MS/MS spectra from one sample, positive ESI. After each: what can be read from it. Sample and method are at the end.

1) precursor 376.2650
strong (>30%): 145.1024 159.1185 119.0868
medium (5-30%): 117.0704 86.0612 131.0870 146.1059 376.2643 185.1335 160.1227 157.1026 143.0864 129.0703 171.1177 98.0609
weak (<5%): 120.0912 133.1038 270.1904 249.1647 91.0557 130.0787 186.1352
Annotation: Ion C26H34NO+, likely [M+H]+ of C26H33NO; structure open. RT = 7.5 min

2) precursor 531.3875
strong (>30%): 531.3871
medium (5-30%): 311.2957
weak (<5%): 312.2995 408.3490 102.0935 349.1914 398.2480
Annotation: Ion C27H56NaO8+, likely [M+Na]+ of C27H56O8; structure open. Class: Organooxygen compounds. Another ion of the same compound would help confirm this. RT = 7.5 min

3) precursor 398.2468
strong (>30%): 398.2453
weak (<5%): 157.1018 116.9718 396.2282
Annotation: Tentative composition C26H33NNaO+. Another ion of the same compound would help confirm this. RT = 7.6 min

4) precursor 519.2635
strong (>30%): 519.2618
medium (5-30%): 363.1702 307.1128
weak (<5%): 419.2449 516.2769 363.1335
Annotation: Tentatively Cc1c(C)c(S(=O)(=O)NC(N)=NCCCC(N)C(=O)OC(C)(C)C)c(C)c2c1OC(C)(C)CC2 (C24H40N4O5S, [M+Na]+). Another ion of the same compound would help confirm this. RT = 7.8 min

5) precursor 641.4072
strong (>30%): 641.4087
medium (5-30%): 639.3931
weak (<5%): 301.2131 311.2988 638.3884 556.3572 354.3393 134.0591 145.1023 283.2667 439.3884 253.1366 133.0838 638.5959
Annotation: Tentative composition C36H58NaO8+. This scan alone may not settle the call. RT = 8.4 min

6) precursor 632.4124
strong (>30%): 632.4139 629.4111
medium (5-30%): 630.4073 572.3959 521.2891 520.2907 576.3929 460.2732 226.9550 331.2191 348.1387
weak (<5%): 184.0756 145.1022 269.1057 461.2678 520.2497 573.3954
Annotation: Mass differences fit C2H4O2 to 572.3959. Tentative composition C34H59NNaO8+. This scan alone may not settle the call. RT = 8.4 min

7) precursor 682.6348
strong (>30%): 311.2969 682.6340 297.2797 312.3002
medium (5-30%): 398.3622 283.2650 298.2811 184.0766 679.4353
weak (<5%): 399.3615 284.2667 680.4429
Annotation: Tentative composition C42H84NO5+. RT = 8.5 min.
Possible structures for C42H83NO5 [M+H]+ (probability): CCCCCCCCCCCCCCCCCC(=O)OCCN(CCO)CCOC(=O)CCCCCCCCCCCCCCCCC 0.30; none of these 0.70

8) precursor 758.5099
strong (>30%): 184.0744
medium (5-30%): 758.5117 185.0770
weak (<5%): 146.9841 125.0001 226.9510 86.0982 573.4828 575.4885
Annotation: A weak lead: PC 36:7, C44H74NO8P, [M+H-H2O]+. This scan alone may not settle the call. RT = 8.6 min

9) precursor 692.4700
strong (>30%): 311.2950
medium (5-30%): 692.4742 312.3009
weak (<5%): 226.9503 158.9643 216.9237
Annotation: Tentative composition C39H67NO7P+. This scan alone may not settle the call. RT = 8.7 min

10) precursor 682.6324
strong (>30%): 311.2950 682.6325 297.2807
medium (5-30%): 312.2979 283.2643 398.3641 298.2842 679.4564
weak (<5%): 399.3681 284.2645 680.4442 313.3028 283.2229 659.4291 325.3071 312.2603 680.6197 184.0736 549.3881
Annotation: Fragment formulas: 398.3641 C24H48NO3+, 311.2950 C20H39O2+, 297.2807 C19H37O2+, 283.2643 C18H35O2+. Tentative composition C42H84NO5+. RT = 9.0 min.
Possible structures for C42H83NO5 [M+H]+ (probability): CCCCCCCCCCCCCCCCCC(=O)OCCN(CCO)CCOC(=O)CCCCCCCCCCCCCCCCC 0.30; none of these 0.70

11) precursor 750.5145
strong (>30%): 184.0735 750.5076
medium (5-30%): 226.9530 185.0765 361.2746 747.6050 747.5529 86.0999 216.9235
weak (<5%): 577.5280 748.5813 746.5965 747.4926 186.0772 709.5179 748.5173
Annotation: A weak lead: PC 34:6, C42H72NO8P, [M+H]+. This scan alone may not settle the call. RT = 9.1 min

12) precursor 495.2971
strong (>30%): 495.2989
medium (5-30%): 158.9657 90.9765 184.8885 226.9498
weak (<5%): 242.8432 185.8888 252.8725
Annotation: Tentative composition C29H45NaO3P+. Another ion of the same compound would help confirm this. RT = 9.2 min

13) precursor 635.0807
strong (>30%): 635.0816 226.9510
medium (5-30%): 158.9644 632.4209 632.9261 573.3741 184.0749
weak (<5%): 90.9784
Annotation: Reads as inorganic or metal-containing ion. RT = 9.3 min

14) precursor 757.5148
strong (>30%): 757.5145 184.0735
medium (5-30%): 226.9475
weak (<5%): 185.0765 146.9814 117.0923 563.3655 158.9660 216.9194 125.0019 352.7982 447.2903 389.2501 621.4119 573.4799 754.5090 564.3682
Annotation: A weak lead: PS O-34:5, C40H70NO9P, [M+NH4]+. This scan alone may not settle the call. RT = 9.3 min

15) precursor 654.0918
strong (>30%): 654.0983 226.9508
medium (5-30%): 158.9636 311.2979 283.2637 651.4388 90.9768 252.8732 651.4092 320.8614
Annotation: Reads as inorganic or metal-containing ion. This scan alone may not settle the call. RT = 9.4 min

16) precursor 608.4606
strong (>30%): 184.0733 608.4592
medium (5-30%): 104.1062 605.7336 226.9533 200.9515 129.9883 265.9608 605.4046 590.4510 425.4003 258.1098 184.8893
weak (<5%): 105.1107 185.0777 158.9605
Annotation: Probably LPC 24:0, C32H66NO7P, as [M+H]+. This scan alone may not settle the call. RT = 9.4 min

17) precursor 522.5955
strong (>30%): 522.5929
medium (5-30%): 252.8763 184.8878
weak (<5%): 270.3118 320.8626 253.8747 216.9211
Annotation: Reads as inorganic or metal-containing ion. RT = 9.5 min

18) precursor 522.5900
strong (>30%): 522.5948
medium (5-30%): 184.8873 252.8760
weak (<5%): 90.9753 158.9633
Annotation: Reads as inorganic or metal-containing ion. This scan alone may not settle the call. RT = 9.5 min

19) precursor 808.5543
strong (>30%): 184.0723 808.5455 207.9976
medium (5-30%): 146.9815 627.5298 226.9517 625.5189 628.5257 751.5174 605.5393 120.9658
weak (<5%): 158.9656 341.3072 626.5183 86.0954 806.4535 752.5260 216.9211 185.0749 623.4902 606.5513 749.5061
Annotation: Tentative composition C45H79NO9P+. RT = 9.5 min

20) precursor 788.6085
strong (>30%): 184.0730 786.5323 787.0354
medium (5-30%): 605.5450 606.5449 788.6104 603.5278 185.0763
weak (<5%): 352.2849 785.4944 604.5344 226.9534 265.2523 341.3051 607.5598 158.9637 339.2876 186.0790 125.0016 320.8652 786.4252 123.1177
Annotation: Tentative composition C44H85NO8P+. What was isolated is the M+2 isotope of that ion. RT = 9.5 min

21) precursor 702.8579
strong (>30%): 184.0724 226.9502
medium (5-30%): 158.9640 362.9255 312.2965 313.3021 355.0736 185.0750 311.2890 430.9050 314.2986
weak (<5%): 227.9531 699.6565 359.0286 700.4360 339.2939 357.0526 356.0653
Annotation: Likely salt cluster ion: C7H14O21P2Na9+. This scan alone may not settle the call. RT = 9.5 min

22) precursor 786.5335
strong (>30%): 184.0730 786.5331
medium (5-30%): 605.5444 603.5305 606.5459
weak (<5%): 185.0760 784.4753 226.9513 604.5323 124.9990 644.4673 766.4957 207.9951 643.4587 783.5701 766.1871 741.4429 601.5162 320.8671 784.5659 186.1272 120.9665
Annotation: Tentative composition C42H77NO10P+. Class: Glycerophospholipids. RT = 9.6 min

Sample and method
Sample origin: Mus musculus
Mass spectrometer: impact
Preparation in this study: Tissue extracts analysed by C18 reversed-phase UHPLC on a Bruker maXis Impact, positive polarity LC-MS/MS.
This injection: material: cervix; treatment: Trichomonas colonization; method: C18 RP-UHPLC positive maXis Impact
Accession: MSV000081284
